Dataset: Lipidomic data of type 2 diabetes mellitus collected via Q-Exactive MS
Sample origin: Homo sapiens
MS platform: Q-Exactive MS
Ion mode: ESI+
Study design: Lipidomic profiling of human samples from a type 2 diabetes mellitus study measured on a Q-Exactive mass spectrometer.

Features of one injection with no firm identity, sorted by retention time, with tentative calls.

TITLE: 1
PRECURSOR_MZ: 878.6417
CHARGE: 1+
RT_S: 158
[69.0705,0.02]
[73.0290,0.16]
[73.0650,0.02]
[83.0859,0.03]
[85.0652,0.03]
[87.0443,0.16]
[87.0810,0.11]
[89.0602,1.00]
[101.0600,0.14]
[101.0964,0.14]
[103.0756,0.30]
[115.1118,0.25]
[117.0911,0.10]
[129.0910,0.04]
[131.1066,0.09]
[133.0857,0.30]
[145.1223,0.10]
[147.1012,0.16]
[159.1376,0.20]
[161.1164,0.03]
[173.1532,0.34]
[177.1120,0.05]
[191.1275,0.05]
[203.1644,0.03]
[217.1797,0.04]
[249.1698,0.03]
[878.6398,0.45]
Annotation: Ion formula probably C43H92NO16+.
Fragment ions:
- 73.0290 C3H5O2+
- 87.0443 C4H7O2+
- 87.0810 C5H11O+
- 89.0602 C4H9O2+
- 101.0600 C5H9O2+
- 101.0964 C6H13O+
- 103.0756 C5H11O2+
- 115.1118 C7H15O+
- 117.0911 C6H13O2+
- 131.1066 C7H15O2+
- 133.0857 C6H13O3+
- 145.1223 C8H17O2+
- 147.1012 C7H15O3+
- 159.1376 C9H19O2+
- 173.1532 C10H21O2+
- 177.1120 C8H17O4+
- 191.1275 C9H19O4+
- 878.6398 precursor

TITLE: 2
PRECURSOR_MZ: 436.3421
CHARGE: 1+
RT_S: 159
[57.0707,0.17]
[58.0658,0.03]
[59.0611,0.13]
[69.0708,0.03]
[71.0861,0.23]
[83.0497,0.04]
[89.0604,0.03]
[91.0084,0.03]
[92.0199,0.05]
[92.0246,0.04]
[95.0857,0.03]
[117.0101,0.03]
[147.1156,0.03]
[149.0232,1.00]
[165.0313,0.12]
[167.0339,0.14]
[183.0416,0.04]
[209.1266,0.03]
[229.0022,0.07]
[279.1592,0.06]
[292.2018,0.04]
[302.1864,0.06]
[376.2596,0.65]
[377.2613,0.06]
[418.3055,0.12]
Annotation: C26H46NO4+; most likely C26H42O4 as [M+NH4]+. No structure assigned.
Fragment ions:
- 57.0707 C4H9+
- 71.0861 C5H11+
- 149.0232 C8H5O3+
- 167.0339 C8H7O4+
- 279.1592 C16H23O4+ (loss of C10H23N)

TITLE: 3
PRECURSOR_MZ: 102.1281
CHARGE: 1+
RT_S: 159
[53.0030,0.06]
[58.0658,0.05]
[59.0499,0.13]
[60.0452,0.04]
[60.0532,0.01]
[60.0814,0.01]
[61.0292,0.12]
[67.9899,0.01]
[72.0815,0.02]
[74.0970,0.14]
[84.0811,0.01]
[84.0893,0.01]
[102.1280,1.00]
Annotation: Ion formula probably C6H16N+.

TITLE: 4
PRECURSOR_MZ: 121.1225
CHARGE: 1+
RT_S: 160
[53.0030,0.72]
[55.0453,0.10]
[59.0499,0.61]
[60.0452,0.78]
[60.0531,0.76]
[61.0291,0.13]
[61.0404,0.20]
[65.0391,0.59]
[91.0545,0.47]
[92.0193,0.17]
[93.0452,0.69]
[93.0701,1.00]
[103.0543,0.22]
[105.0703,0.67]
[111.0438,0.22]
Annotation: Formula: undetermined. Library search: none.

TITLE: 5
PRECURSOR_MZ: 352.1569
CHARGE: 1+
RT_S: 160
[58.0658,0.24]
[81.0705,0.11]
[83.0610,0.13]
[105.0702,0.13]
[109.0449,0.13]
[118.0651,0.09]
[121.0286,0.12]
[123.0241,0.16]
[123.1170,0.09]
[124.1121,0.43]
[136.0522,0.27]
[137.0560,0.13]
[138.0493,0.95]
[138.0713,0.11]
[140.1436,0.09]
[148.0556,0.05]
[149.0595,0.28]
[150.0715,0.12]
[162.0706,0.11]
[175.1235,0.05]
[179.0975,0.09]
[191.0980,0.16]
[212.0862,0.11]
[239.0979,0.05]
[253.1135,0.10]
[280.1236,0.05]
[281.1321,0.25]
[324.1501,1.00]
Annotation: By mass alone: 140.1436 C9H18N+, 124.1121 C8H14N+, 123.1170 C9H15+, 118.0651 C8H8N+, 105.0702 C8H9+, 83.0610 C4H7N2+, 81.0705 C6H9+. Formula: undetermined. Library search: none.

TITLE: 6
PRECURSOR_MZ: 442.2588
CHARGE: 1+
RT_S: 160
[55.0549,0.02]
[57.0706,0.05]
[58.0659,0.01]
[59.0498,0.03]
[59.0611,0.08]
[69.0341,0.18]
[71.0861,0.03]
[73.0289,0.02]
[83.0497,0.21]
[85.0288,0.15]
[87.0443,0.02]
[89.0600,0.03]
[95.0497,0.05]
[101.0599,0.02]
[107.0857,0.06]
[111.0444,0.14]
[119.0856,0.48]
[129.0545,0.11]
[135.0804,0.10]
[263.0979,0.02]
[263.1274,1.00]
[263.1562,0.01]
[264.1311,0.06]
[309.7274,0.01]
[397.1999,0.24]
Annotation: Ion formula probably C26H36NO5+. Another ion of the same compound would help confirm this.
Fragment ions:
- 57.0706 C4H9+
- 69.0341 C4H5O+
- 83.0497 C5H7O+
- 85.0288 C4H5O2+
- 95.0497 C6H7O+
- 107.0857 C8H11+
- 111.0444 C6H7O2+
- 119.0856 C9H11+
- 129.0545 C6H9O3+
- 135.0804 C9H11O+

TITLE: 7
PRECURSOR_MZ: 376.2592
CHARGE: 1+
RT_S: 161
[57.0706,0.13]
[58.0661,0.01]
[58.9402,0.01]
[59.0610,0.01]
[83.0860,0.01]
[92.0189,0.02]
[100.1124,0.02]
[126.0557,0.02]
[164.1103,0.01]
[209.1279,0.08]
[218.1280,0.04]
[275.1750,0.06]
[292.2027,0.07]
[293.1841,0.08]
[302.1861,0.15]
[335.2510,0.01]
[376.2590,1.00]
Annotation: Ion formula C21H34N3O3+; adduct and structure open.

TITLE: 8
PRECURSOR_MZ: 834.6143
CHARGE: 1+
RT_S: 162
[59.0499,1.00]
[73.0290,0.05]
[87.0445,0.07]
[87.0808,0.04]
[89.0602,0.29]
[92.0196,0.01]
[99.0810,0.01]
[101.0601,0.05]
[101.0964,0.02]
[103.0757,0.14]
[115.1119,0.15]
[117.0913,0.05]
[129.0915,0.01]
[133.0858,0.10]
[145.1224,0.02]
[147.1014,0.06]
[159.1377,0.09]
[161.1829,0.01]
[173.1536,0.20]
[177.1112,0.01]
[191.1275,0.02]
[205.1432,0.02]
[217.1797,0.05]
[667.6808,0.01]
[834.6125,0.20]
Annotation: C41H88NO15+; most likely C41H84O15 as [M+NH4]+. No structure assigned.
Fragment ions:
- 59.0499 C3H7O+
- 73.0290 C3H5O2+
- 87.0445 C4H7O2+
- 89.0602 C4H9O2+
- 101.0601 C5H9O2+
- 103.0757 C5H11O2+
- 115.1119 C7H15O+
- 117.0913 C6H13O2+
- 133.0858 C6H13O3+
- 147.1014 C7H15O3+
- 159.1377 C9H19O2+
- 173.1536 C10H21O2+
- 217.1797 C12H25O3+
- 834.6125 precursor

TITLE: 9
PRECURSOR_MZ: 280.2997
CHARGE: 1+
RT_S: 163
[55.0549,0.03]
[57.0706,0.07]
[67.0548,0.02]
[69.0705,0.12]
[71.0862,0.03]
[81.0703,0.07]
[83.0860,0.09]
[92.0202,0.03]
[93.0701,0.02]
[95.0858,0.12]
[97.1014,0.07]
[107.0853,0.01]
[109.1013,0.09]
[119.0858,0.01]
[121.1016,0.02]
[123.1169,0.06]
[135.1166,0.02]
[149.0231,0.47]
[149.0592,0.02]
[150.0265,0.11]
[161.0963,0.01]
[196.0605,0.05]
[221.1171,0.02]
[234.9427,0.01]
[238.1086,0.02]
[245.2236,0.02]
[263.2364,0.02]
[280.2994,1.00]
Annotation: By mass alone: 123.1169 C9H15+, 109.1013 C8H13+, 97.1014 C7H13+, 95.0858 C7H11+, 83.0860 C6H11+, 81.0703 C6H9+, 71.0862 C5H11+, 69.0705 C5H9+, 67.0548 C5H7+. Formula: undetermined. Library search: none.

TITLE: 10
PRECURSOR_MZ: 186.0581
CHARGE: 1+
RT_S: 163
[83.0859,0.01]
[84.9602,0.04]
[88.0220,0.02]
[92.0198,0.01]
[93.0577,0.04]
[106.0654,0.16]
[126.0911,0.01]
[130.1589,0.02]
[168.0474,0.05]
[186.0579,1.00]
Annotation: Ion formula probably C8H12NO2S+.
Fragment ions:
- 83.0859 C6H11+ (loss of C2HNO2S)
- 88.0220 C3H6NS+ (loss of C5H6O2)
- 93.0577 C6H7N+•
- 106.0654 C7H8N+ (loss of CH4O2S)
- 126.0911 C7H12NO+ (loss of COS)
- 168.0474 C8H10NOS+ (loss of H2O)
- 186.0579 precursor

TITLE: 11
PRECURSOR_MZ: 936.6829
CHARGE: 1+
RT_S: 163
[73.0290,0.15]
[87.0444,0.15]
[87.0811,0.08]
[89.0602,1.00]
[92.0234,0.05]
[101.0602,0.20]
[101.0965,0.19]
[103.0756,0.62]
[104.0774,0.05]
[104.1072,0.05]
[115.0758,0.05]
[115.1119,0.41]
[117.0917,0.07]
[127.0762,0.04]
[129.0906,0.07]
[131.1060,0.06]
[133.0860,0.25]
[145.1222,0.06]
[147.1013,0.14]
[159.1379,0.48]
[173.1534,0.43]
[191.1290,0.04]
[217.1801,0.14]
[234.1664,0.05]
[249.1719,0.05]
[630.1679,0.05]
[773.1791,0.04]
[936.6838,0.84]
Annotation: Ion formula probably C46H98NO17+. The call may need more than this one scan.
Chance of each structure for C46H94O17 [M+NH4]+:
- CCCCCCCCCCOCC(C)OCC(C)OCC(C)OCC(C)OCCOCCOCCOCCOCCOCCOCCOCCOCCOCCOCCOCCO (in silico): 0.10
- something else: 0.90
Fragment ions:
- 73.0290 C3H5O2+
- 87.0444 C4H7O2+
- 87.0811 C5H11O+
- 89.0602 C4H9O2+
- 101.0602 C5H9O2+
- 101.0965 C6H13O+
- 103.0756 C5H11O2+
- 115.0758 C6H11O2+
- 115.1119 C7H15O+
- 117.0917 C6H13O2+
- 127.0762 C7H11O2+
- 129.0906 C7H13O2+
- 133.0860 C6H13O3+
- 145.1222 C8H17O2+
- 147.1013 C7H15O3+
- 159.1379 C9H19O2+
- 173.1534 C10H21O2+
- 191.1290 C9H19O4+
- 217.1801 C12H25O3+
- 936.6838 precursor

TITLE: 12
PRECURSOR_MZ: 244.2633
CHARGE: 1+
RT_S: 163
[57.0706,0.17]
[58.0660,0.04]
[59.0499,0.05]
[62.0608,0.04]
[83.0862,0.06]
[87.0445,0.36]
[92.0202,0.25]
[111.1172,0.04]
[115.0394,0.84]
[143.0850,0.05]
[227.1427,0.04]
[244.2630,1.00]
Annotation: Ion formula probably C15H34NO+.

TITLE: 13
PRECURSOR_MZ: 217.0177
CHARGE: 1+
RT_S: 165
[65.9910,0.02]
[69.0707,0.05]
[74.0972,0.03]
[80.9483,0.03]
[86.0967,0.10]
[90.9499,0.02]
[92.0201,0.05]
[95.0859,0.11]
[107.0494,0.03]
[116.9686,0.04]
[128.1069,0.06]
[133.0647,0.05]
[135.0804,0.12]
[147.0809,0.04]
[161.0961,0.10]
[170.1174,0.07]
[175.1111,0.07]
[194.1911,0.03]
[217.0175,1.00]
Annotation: By mass alone: 107.0494 C7H7O+. Formula: undetermined. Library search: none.

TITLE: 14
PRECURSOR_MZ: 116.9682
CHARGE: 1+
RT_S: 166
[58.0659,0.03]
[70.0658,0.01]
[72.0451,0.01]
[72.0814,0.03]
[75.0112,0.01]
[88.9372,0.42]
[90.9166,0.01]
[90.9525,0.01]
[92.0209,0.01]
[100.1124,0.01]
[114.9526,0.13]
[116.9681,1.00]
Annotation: Likely inorganic or metal-containing ion.

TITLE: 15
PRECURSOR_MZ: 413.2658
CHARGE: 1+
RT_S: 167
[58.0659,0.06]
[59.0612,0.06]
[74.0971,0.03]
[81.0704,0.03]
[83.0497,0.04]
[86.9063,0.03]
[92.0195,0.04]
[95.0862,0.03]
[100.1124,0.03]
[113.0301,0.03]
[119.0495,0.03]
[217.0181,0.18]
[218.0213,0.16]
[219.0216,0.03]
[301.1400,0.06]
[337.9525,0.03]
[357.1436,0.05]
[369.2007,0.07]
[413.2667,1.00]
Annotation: Ion formula probably C24H38NaO4+. This scan alone may not settle the call.

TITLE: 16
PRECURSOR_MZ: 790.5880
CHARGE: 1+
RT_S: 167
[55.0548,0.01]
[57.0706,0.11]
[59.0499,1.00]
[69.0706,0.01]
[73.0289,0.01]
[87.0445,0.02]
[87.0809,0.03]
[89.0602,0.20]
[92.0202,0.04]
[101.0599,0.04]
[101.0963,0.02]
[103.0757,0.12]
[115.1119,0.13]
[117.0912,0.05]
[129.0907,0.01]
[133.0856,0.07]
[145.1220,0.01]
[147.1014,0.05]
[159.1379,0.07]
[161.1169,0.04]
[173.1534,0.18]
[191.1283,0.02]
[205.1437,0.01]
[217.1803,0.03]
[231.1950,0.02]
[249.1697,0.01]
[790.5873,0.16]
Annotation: C39H84NO14+; most likely C39H80O14 as [M+NH4]+. No structure assigned.
Fragment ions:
- 57.0706 C4H9+
- 59.0499 C3H7O+
- 89.0602 C4H9O2+
- 101.0599 C5H9O2+
- 103.0757 C5H11O2+
- 115.1119 C7H15O+
- 117.0912 C6H13O2+
- 133.0856 C6H13O3+
- 147.1014 C7H15O3+
- 159.1379 C9H19O2+
- 173.1534 C10H21O2+
- 790.5873 precursor

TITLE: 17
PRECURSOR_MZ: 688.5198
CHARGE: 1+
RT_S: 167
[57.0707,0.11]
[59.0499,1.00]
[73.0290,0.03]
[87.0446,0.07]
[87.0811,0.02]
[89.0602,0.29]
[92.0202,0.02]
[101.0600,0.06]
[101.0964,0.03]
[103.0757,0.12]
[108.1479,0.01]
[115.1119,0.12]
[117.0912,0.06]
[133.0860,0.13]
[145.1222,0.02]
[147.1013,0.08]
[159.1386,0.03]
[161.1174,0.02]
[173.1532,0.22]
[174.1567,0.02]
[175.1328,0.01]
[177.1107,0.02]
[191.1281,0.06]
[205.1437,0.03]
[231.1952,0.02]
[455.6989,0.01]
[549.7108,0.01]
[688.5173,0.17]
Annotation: C34H74NO12+; most likely C34H70O12 as [M+NH4]+. No structure assigned.
Chance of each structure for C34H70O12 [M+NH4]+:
- CCCCOCC(C)OCC(C)OCC(C)OCC(C)OCC(C)OCC(C)OCC(C)OCCOCCOCCOCCOC (in silico): 0.12
- CCCCOCC(C)OCC(C)OCC(C)OCC(C)OCC(C)OCC(C)OCC(C)OCC(C)OCCOCCOCCO (in silico): 0.06
- something else: 0.82
Fragment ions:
- 57.0707 C4H9+
- 59.0499 C3H7O+
- 87.0446 C4H7O2+
- 89.0602 C4H9O2+
- 101.0600 C5H9O2+
- 103.0757 C5H11O2+
- 115.1119 C7H15O+
- 117.0912 C6H13O2+
- 133.0860 C6H13O3+
- 147.1013 C7H15O3+
- 173.1532 C10H21O2+
- 191.1281 C9H19O4+
- 688.5173 precursor

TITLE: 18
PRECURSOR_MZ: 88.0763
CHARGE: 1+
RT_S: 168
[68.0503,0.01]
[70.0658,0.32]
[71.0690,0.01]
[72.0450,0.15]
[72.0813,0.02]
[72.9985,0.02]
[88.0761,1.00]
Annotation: C4H10NO+; most likely C4H9NO as [M+H]+. No structure assigned.
Fragment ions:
- 70.0658 C4H8N+ (loss of H2O)
- 72.0450 C3H6NO+ (loss of CH4)
- 88.0761 precursor

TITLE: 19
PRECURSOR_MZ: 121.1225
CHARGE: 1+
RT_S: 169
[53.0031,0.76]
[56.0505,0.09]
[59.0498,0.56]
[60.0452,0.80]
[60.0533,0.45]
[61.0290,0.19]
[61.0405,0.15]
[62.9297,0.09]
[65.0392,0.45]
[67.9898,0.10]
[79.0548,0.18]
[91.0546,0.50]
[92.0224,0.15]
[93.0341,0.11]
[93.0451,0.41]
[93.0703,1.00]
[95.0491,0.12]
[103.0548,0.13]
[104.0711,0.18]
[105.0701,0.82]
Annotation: Formula: undetermined. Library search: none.
